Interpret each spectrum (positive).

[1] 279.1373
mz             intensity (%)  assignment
279.137        100            C19H19O2+ precursor
204.044        41
107.049        28             C7H7O+
223.075        27             C15H11O2+ loss of C4H8
237.090        27             C16H13O2+ loss of C3H6
261.126        21             C19H17O+ loss of H2O
124.087        17
211.075        13             C14H11O2+ loss of C5H8
108.044        7
251.107        6              C17H15O2+ loss of C2H4
156.011        6
185.096        5              C13H13O+ loss of C6H6O
233.131        5              C18H17+ loss of CH2O2
95.086         4              C7H11+
157.102        4              C12H13+
80.948         4
135.081        3              C9H11O+
81.070         3              C6H9+
219.100        3
238.099        3
133.065        3              C9H9O+
97.012         3
64.981         3
Identity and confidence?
Likely formula C19H18O2 ([M+H]+, ion C19H19O2+). Observed at 3.4 min.
Chance of each structure for C19H18O2 [M+H]+: Oc1ccc2cc1-c1cc(ccc1O)CCC=CC=CC2: 0.26; other: 0.74

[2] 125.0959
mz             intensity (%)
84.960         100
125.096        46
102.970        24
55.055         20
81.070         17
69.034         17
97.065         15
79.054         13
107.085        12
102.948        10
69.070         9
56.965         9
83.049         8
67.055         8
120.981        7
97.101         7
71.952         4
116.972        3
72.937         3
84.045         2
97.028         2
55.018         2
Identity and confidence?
Likely formula C8H12O ([M+H]+, ion C8H13O+). Observed at 3.3 min.

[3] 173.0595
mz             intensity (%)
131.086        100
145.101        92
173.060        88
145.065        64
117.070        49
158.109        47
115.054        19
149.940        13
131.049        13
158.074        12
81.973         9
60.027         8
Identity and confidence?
Composition C11H9O2+; not identified further. Observed at 3.2 min.

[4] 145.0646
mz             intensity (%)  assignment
145.065        100            C10H9O+ precursor
121.966        53
117.070        45             C9H9+ loss of CO
115.054        29             C9H7+ loss of CH2O
122.019        20
62.929         10
103.054        9              C8H7+ loss of C2H2O
103.955        7
130.041        7              C9H6O+•
91.054         6              C7H7+ loss of C3H2O
84.960         5
102.046        4
118.073        3
105.070        2
140.029        2
97.007         1
116.057        1
What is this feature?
Composition C10H9O+; not identified further. Observed at 3.2 min.

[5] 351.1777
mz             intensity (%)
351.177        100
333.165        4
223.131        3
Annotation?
Best ion formula, uncertain: C17H28NaO6+. This scan alone may not settle the call. Observed at 3.4 min.

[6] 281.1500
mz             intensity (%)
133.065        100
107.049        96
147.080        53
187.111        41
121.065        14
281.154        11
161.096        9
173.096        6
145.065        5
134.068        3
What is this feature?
Candidate ion formulas, none certain: C14H21N2O4+, score 0.38; C12H26O5P+, score 0.10. Small ions: 121.065 C8H9O+, 107.049 C7H7O+. Observed at 3.3 min.

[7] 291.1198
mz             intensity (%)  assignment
291.120        100            C14H20NaO5+ precursor
165.090        4              C10H13O2+
205.122        4              C13H17O2+ loss of CH3NaO3
163.111        3              C11H15O+
164.797        3
153.089        3              C7H14NaO2+
239.299        3
What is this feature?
Likely formula C14H20O5 ([M+Na]+, ion C14H20NaO5+). This scan alone may not settle the call. Observed at 3.2 min.

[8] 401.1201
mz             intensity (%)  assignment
401.120        100            C19H22NaO8+ precursor
167.070        17             C9H11O3+
217.085        7              C13H13O3+
204.039        7              C9H9NaO4+•
383.153        3
219.101        3              C13H15O3+
205.046        3              C9H10NaO4+
247.097        2              C14H15O4+
323.126        2              C18H20NaO4+ loss of CH2O4
330.108        2              C18H18O6+•
327.262        2
119.963        2
94.967         1
99.044         1              C5H7O2+
67.050         1
Identity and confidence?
Best ion formula, uncertain: C19H22NaO8+. Observed at 3.2 min.
Chance of each structure for C19H22O8 [M+Na]+: COC(=O)c1ccc(OC(CO)C(O)c2ccc(O)c(OC)c2)c(OC)c1: 0.08; C=C(C)C(=O)OC1CC23OC2CC(COC3O)C2OC2C2OC(=O)C(=C)C12: 0.04; other: 0.88

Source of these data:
Source: Homo sapiens
MS platform: Q Exactive
Preparation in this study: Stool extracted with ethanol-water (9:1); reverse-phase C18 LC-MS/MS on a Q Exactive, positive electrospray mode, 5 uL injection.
Sample metadata: method: C18 reverse phase, positive mode, Q Exactive; treatment: sleep restriction/sleep loss; material: stool; extract: ethanol-water (9:1); time: visit 2
Project: ONR Primary - Stool
Keywords: metabolomics, GNPS, Humans, Sleep
